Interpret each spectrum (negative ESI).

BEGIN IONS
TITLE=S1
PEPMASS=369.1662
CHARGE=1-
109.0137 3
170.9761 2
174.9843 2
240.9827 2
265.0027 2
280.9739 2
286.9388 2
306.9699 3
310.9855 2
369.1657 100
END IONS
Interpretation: Tentative composition C22H25O5-. A better scan would help confirm this. Observed at 6.2 min. CE 27.

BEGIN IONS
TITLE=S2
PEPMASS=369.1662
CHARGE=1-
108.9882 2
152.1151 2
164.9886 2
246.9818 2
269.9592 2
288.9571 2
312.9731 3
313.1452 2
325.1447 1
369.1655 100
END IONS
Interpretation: Tentative composition C22H25O5-. A better scan would help confirm this. Observed at 6.4 min. CE 27.

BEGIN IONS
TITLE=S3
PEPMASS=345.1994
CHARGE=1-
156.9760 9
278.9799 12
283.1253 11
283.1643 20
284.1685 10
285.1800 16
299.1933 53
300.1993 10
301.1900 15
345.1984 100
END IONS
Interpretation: Tentative composition C16H29N2O6-. A better scan would help confirm this. Observed at 6.5 min. CE 25.

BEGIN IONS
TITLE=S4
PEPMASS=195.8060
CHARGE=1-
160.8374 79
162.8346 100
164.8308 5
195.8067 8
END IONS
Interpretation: Likely inorganic or metal-containing ion. Observed at 6.6 min. CE 13.2.

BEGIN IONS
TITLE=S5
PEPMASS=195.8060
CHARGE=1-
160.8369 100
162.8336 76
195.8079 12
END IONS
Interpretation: Likely inorganic or metal-containing ion. Observed at 7.0 min. CE 13.2.

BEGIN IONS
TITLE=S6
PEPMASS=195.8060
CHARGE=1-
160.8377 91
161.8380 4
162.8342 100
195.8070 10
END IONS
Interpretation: Likely inorganic or metal-containing ion. Observed at 7.1 min. CE 13.2.

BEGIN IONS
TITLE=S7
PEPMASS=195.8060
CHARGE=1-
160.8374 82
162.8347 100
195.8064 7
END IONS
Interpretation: Likely inorganic or metal-containing ion. Observed at 7.3 min. CE 13.2.

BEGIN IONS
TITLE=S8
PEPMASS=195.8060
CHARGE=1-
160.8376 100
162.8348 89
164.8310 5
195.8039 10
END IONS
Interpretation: Likely inorganic or metal-containing ion. Observed at 7.7 min. CE 13.2.

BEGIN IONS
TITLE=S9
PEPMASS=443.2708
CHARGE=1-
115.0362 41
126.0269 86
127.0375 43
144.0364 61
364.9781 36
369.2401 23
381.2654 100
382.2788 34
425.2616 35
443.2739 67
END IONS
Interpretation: Neutral losses: H2O to 425.2616. No formula scored well. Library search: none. Observed at 8.0 min. CE 33.

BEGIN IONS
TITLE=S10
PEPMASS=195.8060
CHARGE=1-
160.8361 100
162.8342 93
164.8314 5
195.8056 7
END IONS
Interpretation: Likely inorganic or metal-containing ion. Observed at 8.1 min. CE 13.2.

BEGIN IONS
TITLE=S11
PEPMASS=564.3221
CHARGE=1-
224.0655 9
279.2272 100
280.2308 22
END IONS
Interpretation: Tentative composition C27H51NO9P-. Observed at 8.4 min. CE 43.

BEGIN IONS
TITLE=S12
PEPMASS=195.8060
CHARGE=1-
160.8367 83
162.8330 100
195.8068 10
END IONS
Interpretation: Likely inorganic or metal-containing ion. Observed at 8.4 min. CE 13.2.

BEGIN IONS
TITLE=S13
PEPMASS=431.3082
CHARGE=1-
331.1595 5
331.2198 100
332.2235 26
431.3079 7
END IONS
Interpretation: Tentative formulas, best first: C22H43N2O6- (30% of fragment height). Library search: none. Observed at 8.5 min. CE 32.

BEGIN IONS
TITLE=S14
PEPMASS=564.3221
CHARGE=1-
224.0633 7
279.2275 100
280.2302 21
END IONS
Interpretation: Tentative composition C27H51NO9P-. Some main peaks are unassigned, so the spectrum may be mixed. Observed at 8.6 min. CE 43.

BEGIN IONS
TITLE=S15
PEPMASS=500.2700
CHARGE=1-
140.0078 9
152.9865 5
196.0319 8
224.0605 9
279.2268 100 C16H32NaO2-
303.2280 14 C18H32NaO2-
304.2291 5
END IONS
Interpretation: Tentative composition C23H44NNaO7P-. This ion alone may not settle the call. Observed at 8.6 min. CE 38.

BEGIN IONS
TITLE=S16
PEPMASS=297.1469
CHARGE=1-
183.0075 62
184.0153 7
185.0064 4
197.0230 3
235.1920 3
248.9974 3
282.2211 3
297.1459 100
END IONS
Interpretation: Tentative composition C19H21O3-. A better scan would help confirm this. Observed at 8.6 min. CE 21.

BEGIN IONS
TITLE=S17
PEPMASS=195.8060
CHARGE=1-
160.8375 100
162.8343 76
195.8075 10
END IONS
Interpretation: Likely inorganic or metal-containing ion. Observed at 8.6 min. CE 13.2.

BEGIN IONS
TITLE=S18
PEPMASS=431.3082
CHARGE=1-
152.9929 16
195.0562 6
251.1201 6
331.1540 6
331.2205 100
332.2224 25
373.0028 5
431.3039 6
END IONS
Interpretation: Tentative formulas, best first: C22H43N2O6- (43% of fragment height). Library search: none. Observed at 8.7 min. CE 32.

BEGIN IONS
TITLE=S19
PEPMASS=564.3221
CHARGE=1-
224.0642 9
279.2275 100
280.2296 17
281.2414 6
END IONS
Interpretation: Tentative composition C27H51NO9P-. Observed at 8.8 min. CE 43.

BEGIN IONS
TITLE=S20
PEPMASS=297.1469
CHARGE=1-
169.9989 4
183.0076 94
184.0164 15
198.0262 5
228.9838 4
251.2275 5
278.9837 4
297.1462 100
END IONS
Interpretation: Tentative formulas, best first: C19H21O3- (31% of fragment height). The first would be C19H22O3 as [M-H]-. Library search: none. Observed at 8.8 min. CE 21.

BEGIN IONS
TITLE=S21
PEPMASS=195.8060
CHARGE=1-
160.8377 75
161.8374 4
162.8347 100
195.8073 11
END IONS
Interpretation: Likely inorganic or metal-containing ion. Observed at 8.8 min. CE 13.2.

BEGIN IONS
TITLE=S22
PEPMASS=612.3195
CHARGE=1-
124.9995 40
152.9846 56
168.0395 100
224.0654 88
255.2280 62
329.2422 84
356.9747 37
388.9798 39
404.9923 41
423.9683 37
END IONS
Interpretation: No formula scored well. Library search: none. Observed at 8.9 min. CE 47.

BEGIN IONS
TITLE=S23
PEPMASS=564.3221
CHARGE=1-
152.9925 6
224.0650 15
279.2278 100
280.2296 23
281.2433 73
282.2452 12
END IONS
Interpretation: Tentative composition C27H51NO9P-. Some main peaks are unassigned, so the spectrum may be mixed. Observed at 8.9 min. CE 43.

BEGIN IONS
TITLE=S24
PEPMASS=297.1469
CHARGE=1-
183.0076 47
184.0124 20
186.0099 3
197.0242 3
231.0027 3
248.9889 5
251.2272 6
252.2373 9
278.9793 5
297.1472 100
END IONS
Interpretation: Tentative composition C19H21O3-. Observed at 9.0 min. CE 21.

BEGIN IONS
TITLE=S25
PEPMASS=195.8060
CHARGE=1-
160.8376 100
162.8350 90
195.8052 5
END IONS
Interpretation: Likely inorganic or metal-containing ion. Observed at 9.0 min. CE 13.2.

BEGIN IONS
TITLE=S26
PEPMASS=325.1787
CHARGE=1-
149.0911 4
182.9736 4
183.0079 46
184.0139 11
185.0034 2
197.0228 9
225.0549 2 C14H9O3-
239.0683 4 C15H11O3- (loss of C6H14)
304.9762 3
325.1778 100 C21H25O3- (precursor)
END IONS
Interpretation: Tentative composition C21H25O3-. Observed at 9.1 min. CE 24.

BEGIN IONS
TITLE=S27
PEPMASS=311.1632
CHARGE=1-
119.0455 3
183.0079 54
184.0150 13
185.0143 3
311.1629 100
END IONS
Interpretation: Tentative formulas, best first: C20H23O3- (34% of fragment height). The first would be C20H24O3 as [M-H]-. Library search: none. Observed at 9.2 min. CE 22.

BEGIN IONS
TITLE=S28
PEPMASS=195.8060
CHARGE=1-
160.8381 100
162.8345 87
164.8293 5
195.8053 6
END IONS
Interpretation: Likely inorganic or metal-containing ion. Observed at 9.2 min. CE 13.2.

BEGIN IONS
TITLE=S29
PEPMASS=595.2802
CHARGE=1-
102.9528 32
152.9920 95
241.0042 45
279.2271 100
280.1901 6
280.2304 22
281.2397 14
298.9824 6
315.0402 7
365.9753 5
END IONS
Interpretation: The ion is C27H48O12P-. Observed at 9.2 min. CE 45.

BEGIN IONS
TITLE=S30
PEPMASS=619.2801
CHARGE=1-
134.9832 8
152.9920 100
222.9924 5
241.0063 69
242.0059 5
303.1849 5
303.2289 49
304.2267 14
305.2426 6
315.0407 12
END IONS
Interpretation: The ion is C29H48O12P-. Observed at 9.2 min. CE 47.

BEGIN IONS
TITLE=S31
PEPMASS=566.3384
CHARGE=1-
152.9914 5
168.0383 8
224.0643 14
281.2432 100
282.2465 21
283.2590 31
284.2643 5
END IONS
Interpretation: Tentative composition C27H53NO9P-. A better scan would help confirm this. Some main peaks are unassigned, so the spectrum may be mixed. Observed at 9.3 min. CE 43.

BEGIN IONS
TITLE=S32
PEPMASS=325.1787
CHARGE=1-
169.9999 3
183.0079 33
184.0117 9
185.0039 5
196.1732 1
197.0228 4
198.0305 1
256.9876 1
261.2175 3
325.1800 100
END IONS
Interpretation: Reads as iron adduct ion (FeC12H33N2O4-). Observed at 9.3 min. CE 24.

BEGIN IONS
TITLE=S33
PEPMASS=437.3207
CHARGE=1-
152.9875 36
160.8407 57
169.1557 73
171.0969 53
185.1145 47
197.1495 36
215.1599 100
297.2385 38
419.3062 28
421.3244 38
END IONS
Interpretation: No formula scored well. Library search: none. Observed at 9.4 min. CE 33.

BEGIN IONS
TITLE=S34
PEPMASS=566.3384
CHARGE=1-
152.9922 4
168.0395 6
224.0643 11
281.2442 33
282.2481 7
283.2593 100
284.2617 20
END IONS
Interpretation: Tentative composition C27H53NO9P-. A better scan would help confirm this. Some main peaks are unassigned, so the spectrum may be mixed. Observed at 9.5 min. CE 43.

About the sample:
Sample origin: Homo sapiens
Mass spectrometer: Agilent 6550 QTOF
Study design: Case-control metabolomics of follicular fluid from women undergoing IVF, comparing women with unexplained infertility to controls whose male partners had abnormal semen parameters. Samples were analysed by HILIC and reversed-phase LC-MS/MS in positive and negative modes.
Method: RPLC negative mode
Material: follicular fluid
Sample: fertility status: Control; sample source: Follicular fluid
Data set: Dysregulated Follicular Fluid Metabolism in Women with Unexplained Infertility
Accession: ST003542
